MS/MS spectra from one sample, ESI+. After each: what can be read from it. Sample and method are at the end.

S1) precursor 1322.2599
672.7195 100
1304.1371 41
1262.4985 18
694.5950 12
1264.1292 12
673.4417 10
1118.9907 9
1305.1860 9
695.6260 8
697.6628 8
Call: Ion formula probably C84H166N2NaO6+. Another ion of the same compound would help confirm this. Some main peaks are unassigned, so the spectrum may be mixed. It comes off at 3957 s.

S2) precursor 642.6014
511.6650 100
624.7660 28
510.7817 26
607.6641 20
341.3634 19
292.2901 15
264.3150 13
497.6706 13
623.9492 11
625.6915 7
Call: Ion formula probably C39H80NO5+. Some main peaks are unassigned, so the spectrum may be mixed. It comes off at 3926 s.

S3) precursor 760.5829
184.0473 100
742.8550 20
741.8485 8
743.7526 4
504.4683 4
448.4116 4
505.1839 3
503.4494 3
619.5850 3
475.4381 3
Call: Ion formula probably C42H83NO8P+. Some main peaks are unassigned, so the spectrum may be mixed. It comes off at 3988 s.

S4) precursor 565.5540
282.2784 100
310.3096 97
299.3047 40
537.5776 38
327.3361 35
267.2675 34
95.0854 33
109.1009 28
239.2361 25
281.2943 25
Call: Low-mass fragments fit 109.1009 C8H13+, 95.0854 C7H11+. It comes off at 3934 s.

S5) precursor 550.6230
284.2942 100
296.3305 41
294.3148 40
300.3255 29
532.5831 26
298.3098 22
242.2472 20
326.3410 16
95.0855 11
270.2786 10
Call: Low-mass fragments fit 95.0855 C7H11+. It comes off at 3989 s.

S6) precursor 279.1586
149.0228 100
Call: Likely formula C16H22O4 ([M+H]+, ion C16H23O4+). Likely class: Benzene and substituted derivatives. This scan alone may not settle the call. It comes off at 3987 s.
Peaks:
  149.0228 = C8H5O3+ (C8H18O lost)
Chance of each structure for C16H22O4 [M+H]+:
  Dibutyl phthalate, CCCCOC(=O)c1ccccc1C(=O)OCCCC 0.30
  Diisobutyl phthalate, CC(C)COC(=O)c1ccccc1C(=O)OCC(C)C 0.06
  MEHP, CCCCC(CC)COC(=O)c1ccccc1C(=O)O 0.04
  something else 0.60

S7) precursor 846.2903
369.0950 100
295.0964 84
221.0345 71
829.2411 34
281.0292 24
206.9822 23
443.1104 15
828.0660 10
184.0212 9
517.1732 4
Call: Reads as siloxane background ion. This scan alone may not settle the call. It comes off at 3984 s.

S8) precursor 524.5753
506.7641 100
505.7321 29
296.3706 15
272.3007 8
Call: Ion formula probably C35H74NO+. It comes off at 3948 s.

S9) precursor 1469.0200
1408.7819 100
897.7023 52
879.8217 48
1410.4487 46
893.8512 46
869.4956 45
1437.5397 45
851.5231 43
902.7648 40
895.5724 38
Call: Ion formula probably C81H148NO17P2+. Some main peaks are unassigned, so the spectrum may be mixed. It comes off at 3937 s.

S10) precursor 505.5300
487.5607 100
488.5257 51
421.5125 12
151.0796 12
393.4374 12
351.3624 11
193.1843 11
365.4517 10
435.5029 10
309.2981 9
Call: The ion is C35H69O+. This scan alone may not settle the call. Some main peaks are unassigned, so the spectrum may be mixed. It comes off at 3941 s.

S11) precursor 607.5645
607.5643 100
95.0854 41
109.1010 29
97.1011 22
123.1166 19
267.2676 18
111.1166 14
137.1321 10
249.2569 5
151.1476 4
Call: The ion is C39H75O4+. It comes off at 3924 s.
Peaks:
  607.5643 = C39H75O4+ precursor
  267.2676 = C18H35O+
  249.2569 = C18H33+
  151.1476 = C11H19+
  137.1321 = C10H17+
  123.1166 = C9H15+
  111.1166 = C8H15+
  109.1010 = C8H13+
  97.1011 = C7H13+
  95.0854 = C7H11+

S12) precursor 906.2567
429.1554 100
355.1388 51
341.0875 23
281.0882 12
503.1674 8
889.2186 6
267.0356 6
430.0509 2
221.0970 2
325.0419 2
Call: Reads as siloxane background ion. This scan alone may not settle the call. It comes off at 3979 s.

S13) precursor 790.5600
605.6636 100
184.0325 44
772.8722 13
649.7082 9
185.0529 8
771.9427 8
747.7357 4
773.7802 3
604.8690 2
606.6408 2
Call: The ion is C42H81NO10P+. This scan alone may not settle the call. Some main peaks are unassigned, so the spectrum may be mixed. It comes off at 3999 s.

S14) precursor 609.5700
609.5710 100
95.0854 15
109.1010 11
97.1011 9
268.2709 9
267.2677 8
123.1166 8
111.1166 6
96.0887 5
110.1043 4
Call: Low-mass fragments fit 123.1166 C9H15+, 111.1166 C8H15+, 109.1010 C8H13+, 97.1011 C7H13+, 95.0854 C7H11+. It comes off at 3933 s.

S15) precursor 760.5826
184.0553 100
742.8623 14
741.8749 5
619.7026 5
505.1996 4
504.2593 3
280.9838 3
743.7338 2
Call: Ion formula probably C42H83NO8P+. This scan alone may not settle the call. Some main peaks are unassigned, so the spectrum may be mixed. It comes off at 3925 s.

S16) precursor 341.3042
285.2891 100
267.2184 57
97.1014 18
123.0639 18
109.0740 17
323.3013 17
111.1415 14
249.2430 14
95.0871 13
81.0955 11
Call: The ion is C21H41O3+. This scan alone may not settle the call. It comes off at 3935 s.

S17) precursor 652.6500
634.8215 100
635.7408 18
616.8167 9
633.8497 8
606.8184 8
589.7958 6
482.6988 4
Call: Reads as inorganic or metal-containing ion. This scan alone may not settle the call. It comes off at 3950 s.

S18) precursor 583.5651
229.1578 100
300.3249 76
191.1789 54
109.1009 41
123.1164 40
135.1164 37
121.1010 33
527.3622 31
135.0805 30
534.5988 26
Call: Low-mass fragments fit 135.1164 C10H15+, 123.1164 C9H15+, 121.1010 C9H13+, 109.1009 C8H13+. It comes off at 3940 s.

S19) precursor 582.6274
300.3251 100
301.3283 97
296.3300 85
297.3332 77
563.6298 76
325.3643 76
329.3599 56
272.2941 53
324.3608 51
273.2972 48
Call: Not annotated. It comes off at 4004 s.

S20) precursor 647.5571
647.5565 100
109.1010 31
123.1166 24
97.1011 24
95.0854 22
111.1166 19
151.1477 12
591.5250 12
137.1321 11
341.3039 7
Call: Ion formula probably C39H76NaO5+. It comes off at 3935 s.
Peaks:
  647.5565 = C39H76NaO5+ precursor
  341.3039 = C21H41O3+
  151.1477 = C11H19+
  137.1321 = C10H17+
  123.1166 = C9H15+
  111.1166 = C8H15+
  109.1010 = C8H13+
  97.1011 = C7H13+
  95.0854 = C7H11+

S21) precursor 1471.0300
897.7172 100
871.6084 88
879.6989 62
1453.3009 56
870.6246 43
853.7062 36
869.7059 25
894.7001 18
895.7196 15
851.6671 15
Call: Ion formula probably C81H150NO17P2+. Another ion of the same compound would help confirm this. Some main peaks are unassigned, so the spectrum may be mixed. It comes off at 3971 s.

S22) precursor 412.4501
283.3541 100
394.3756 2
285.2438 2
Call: The ion is C27H58NO+. This scan alone may not settle the call. Some main peaks are unassigned, so the spectrum may be mixed. It comes off at 4007 s.

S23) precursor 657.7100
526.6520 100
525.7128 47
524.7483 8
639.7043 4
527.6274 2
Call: Reads as inorganic or metal-containing ion. This scan alone may not settle the call. It comes off at 4015 s.

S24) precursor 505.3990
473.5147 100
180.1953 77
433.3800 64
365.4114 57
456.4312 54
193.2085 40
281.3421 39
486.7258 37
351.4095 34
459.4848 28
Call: Ion formula probably C30H53N2O4+. This scan alone may not settle the call. It comes off at 4003 s.

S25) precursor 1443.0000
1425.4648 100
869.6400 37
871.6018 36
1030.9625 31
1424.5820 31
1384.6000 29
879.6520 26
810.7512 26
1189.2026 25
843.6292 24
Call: Ion formula probably C79H146NO17P2+. This scan alone may not settle the call. Some main peaks are unassigned, so the spectrum may be mixed. It comes off at 3922 s.

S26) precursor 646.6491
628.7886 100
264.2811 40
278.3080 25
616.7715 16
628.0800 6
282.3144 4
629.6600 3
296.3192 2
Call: Reads as inorganic or metal-containing ion. It comes off at 3994 s.

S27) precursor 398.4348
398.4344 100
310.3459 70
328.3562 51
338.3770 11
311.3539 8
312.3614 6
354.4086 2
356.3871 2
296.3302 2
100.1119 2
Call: Ion formula probably C26H56NO+. This scan alone may not settle the call. It comes off at 3977 s.
Peaks:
  398.4344 = C26H56NO+ precursor
  338.3770 = C23H48N+ (C3H8O lost)
  328.3562 = C21H46NO+ (C5H10 lost)
  312.3614 = C21H46N+ (C5H10O lost)
  310.3459 = C21H44N+ (C5H12O lost)

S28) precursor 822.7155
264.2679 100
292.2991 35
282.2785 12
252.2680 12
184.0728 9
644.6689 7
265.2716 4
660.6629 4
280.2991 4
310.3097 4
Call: A weak lead: HexCer 44:1;O2, C50H97NO8, [M+H-H2O]+. It comes off at 3932 s.
Peaks:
  660.6629 = C44H86NO2+ (C6H10O5 lost)
  644.6689 = C44H86NO+ (C6H10O6 lost)
  292.2991 = C20H38N+
  282.2785 = C18H36NO+
  264.2679 = C18H34N+
  252.2680 = C17H34N+

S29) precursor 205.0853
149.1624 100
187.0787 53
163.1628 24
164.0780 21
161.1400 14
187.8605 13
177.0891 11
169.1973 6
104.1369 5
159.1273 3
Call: Ion formula probably C12H13O3+. This scan alone may not settle the call. Some main peaks are unassigned, so the spectrum may be mixed. It comes off at 4014 s.

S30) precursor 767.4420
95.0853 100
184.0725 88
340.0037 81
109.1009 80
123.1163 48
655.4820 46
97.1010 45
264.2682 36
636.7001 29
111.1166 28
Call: Low-mass fragments fit 123.1163 C9H15+, 111.1166 C8H15+, 109.1009 C8H13+, 97.1010 C7H13+, 95.0853 C7H11+. It comes off at 3930 s.

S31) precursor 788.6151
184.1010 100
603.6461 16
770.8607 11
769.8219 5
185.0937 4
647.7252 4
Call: Ion formula probably C44H87NO8P+. This scan alone may not settle the call. It comes off at 3929 s.
Peaks:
  603.6461 = C42H83O+ (C2H4NO7P lost)

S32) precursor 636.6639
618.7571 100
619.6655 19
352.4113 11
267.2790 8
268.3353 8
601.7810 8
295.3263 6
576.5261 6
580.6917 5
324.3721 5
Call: Ion formula probably C42H86NO2+. It comes off at 4012 s.

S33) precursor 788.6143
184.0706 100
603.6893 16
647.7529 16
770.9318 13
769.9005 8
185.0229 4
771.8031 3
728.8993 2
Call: The ion is C44H87NO8P+. This scan alone may not settle the call. It comes off at 3993 s.

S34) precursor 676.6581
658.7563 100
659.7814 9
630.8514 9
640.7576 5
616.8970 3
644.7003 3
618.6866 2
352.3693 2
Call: The ion is C44H86NO3+. This scan alone may not settle the call. It comes off at 3956 s.

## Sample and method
Source: Homo sapiens
Acquired on: LTQ Orbitrap Velos
Preparation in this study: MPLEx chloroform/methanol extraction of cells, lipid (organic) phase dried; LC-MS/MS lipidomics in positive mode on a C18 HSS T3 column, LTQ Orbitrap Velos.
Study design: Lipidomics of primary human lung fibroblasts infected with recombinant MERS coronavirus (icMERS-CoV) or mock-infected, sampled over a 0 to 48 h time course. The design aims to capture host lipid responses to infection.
Treatment: mock infection (control)
Method: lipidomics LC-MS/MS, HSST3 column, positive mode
Material: primary lung fibroblasts
Time: 12 h
Study: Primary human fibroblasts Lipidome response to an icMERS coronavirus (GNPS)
